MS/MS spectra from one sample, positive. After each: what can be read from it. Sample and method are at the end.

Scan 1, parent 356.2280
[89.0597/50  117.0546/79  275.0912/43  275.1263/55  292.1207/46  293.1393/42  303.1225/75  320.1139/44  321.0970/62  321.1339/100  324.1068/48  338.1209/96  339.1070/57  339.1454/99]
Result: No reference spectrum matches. Formula: undetermined. Small ions: 117.0546 C5H9O3+, 89.0597 C4H9O2+. RT = 3.9 min

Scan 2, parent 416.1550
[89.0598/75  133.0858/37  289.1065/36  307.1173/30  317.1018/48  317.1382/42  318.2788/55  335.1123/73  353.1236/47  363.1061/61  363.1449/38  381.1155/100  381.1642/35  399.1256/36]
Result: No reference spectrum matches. Formula: undetermined. Small ions: 133.0858 C6H13O3+, 89.0598 C4H9O2+. RT = 3.8 min

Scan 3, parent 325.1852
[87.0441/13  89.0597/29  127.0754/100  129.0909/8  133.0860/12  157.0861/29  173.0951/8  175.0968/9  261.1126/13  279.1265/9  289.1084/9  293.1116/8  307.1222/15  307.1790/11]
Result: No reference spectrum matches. Formula: undetermined. Small ions: 157.0861 C8H13O3+, 133.0860 C6H13O3+, 129.0909 C7H13O2+, 89.0597 C4H9O2+, 87.0441 C4H7O2+. RT = 4.1 min

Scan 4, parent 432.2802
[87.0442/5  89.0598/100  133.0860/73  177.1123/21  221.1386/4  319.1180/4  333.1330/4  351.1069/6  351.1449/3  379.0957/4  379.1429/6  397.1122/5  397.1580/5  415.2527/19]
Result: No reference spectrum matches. Formula: undetermined. Small ions: 133.0860 C6H13O3+, 89.0598 C4H9O2+. RT = 4.0 min

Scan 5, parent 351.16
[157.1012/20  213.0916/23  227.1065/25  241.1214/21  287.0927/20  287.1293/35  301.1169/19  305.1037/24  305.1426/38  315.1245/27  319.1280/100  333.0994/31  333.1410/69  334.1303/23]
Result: Probably not a sample metabolite as such: calcium adduct ion, CaC16H27N2O4+. RT = 3.9 min

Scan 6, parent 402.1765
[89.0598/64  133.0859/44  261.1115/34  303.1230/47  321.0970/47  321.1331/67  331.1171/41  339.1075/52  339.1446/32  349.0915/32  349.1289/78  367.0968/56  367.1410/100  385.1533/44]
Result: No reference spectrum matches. Formula: undetermined. Small ions: 133.0859 C6H13O3+, 89.0598 C4H9O2+. RT = 4.1 min

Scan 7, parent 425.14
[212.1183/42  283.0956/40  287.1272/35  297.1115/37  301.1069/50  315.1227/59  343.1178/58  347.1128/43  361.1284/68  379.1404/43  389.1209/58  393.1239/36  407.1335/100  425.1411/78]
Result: Probably not a sample metabolite as such: calcium adduct ion, CaC15H31NO8S+. RT = 4.1 min

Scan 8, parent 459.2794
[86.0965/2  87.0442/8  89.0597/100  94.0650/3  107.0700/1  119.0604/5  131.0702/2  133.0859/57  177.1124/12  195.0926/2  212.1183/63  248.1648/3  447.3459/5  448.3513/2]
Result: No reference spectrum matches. Formula: undetermined. Small ions: 133.0859 C6H13O3+, 89.0597 C4H9O2+, 87.0442 C4H7O2+. RT = 4.1 min

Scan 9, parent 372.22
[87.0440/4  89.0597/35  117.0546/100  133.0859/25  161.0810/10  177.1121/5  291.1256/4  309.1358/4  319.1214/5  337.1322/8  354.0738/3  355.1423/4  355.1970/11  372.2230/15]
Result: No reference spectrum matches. Formula: undetermined. Small ions: 161.0810 C7H13O4+, 133.0859 C6H13O3+, 117.0546 C5H9O3+, 89.0597 C4H9O2+. RT = 4.1 min

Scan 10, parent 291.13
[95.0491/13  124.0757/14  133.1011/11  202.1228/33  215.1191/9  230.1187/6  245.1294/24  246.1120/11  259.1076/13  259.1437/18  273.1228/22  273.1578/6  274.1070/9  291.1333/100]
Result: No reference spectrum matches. Formula: undetermined. Small ions: 133.1011 C10H13+, 124.0757 C7H10NO+, 95.0491 C6H7O+. RT = 4.0 min

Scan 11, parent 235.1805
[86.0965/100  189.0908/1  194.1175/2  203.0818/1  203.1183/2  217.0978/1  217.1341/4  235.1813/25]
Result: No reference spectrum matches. Formula: undetermined. Small ions: 86.0965 C5H12N+. RT = 3.8 min

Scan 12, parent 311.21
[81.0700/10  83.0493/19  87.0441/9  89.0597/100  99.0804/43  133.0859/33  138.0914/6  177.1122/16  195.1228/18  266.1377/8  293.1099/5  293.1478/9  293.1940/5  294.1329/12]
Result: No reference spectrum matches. Formula: undetermined. Small ions: 138.0914 C8H12NO+, 133.0859 C6H13O3+, 99.0804 C6H11O+, 89.0597 C4H9O2+, 87.0441 C4H7O2+, 83.0493 C5H7O+, 81.0700 C6H9+. RT = 4.0 min

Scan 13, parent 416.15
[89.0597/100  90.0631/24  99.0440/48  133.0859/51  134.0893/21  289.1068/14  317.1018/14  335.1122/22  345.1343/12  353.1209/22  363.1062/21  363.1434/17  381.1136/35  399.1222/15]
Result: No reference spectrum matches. Formula: undetermined. Small ions: 133.0859 C6H13O3+, 99.0440 C5H7O2+, 89.0597 C4H9O2+. RT = 3.9 min

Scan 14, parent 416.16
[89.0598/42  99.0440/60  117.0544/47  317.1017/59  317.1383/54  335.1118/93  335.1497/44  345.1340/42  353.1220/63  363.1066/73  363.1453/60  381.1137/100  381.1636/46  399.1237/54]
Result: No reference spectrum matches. Formula: undetermined. Small ions: 117.0544 C5H9O3+, 99.0440 C5H7O2+, 89.0598 C4H9O2+. RT = 4.1 min

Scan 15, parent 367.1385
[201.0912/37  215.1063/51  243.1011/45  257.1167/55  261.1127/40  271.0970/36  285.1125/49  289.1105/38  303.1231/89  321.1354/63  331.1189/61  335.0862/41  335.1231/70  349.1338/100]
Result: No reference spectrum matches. Formula: undetermined. RT = 4.1 min

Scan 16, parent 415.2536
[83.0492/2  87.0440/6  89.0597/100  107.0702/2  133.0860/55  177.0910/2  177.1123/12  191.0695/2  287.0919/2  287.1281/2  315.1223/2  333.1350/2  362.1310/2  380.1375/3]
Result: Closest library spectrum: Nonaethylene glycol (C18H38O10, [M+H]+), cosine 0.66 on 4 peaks; too weak to name it. Formula: undetermined. Small ions: 133.0860 C6H13O3+, 89.0597 C4H9O2+, 87.0440 C4H7O2+. RT = 3.9 min

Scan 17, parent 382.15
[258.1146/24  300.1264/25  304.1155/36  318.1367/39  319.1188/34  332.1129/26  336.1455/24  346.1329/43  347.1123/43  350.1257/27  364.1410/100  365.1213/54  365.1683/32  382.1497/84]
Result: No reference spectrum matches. Formula: undetermined. RT = 4.0 min

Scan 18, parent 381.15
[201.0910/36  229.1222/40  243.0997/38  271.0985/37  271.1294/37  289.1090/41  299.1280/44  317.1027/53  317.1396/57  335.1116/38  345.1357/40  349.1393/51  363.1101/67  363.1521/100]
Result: Probably not a sample metabolite as such: calcium adduct ion, CaC14H31NO6S+. RT = 4.0 min

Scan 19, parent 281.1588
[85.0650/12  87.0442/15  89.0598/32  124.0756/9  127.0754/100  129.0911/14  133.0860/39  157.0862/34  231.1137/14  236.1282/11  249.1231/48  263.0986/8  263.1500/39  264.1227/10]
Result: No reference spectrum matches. Formula: undetermined. Small ions: 133.0860 C6H13O3+, 129.0911 C7H13O2+, 127.0754 C7H11O2+, 124.0756 C7H10NO+, 89.0598 C4H9O2+, 87.0442 C4H7O2+, 85.0650 C5H9O+. RT = 3.8 min

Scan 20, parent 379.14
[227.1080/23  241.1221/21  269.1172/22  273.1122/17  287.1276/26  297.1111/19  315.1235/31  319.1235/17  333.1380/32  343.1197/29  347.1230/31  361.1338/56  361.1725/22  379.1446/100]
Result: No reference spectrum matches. Formula: undetermined. RT = 4.0 min

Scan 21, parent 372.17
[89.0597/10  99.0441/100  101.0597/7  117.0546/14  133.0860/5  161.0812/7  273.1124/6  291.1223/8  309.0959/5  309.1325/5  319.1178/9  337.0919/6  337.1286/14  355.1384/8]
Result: Likely metal adduct ion. This scan alone may not settle the call. RT = 3.8 min

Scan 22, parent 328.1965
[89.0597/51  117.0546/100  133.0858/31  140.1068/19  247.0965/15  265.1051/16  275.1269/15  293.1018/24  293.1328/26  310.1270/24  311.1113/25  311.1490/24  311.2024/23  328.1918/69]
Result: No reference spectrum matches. Formula: undetermined. Small ions: 133.0858 C6H13O3+, 117.0546 C5H9O3+, 89.0597 C4H9O2+. RT = 3.9 min

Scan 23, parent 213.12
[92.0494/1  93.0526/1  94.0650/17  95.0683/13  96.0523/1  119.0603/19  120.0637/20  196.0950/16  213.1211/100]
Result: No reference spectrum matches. Formula: undetermined. RT = 4.1 min

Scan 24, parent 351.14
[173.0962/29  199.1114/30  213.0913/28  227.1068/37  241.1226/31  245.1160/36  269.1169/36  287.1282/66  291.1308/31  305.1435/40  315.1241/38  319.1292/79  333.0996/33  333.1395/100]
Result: Probably not a sample metabolite as such: calcium adduct ion, CaC18H28O2Cl+. RT = 4.1 min

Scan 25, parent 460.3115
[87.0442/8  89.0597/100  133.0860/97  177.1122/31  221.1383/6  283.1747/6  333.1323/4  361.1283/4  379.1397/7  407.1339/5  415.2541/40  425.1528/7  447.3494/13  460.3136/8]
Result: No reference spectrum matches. Formula: undetermined. Small ions: 133.0860 C6H13O3+, 89.0597 C4H9O2+, 87.0442 C4H7O2+. RT = 3.9 min

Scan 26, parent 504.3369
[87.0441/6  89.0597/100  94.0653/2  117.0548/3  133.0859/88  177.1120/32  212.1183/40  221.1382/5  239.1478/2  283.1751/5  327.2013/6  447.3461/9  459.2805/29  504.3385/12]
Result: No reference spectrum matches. Formula: undetermined. Small ions: 133.0859 C6H13O3+, 89.0597 C4H9O2+, 87.0441 C4H7O2+. RT = 4.1 min

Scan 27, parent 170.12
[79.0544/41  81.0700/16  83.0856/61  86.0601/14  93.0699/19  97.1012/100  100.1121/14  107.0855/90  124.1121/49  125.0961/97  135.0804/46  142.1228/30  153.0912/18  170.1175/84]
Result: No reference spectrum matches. Formula: undetermined. RT = 4.2 min

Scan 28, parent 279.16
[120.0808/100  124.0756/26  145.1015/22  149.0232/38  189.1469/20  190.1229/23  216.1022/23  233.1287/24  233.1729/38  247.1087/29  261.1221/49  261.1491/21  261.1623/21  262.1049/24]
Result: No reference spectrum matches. Formula: undetermined. Small ions: 145.1015 C11H13+, 120.0808 C8H10N+. RT = 3.9 min

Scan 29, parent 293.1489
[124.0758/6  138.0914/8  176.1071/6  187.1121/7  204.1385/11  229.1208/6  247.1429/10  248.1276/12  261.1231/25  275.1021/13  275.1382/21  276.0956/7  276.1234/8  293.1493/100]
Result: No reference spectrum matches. Formula: undetermined. Small ions: 138.0914 C8H12NO+, 124.0758 C7H10NO+. RT = 3.9 min

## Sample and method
Source given for the study: environmental samples
Instrument: Q Exactive
Preparation in this study: Dissolved organic matter extracted by solid phase extraction (PPL); untargeted LC-MS/MS on a Q Exactive.
Extract: solid phase extraction PPL
Material: coral reef dissolved organic matter (PPL extract)
Setting: coral reef incubation experiment
Study: Coral reef DOM - REACTOME Hawaii 2017
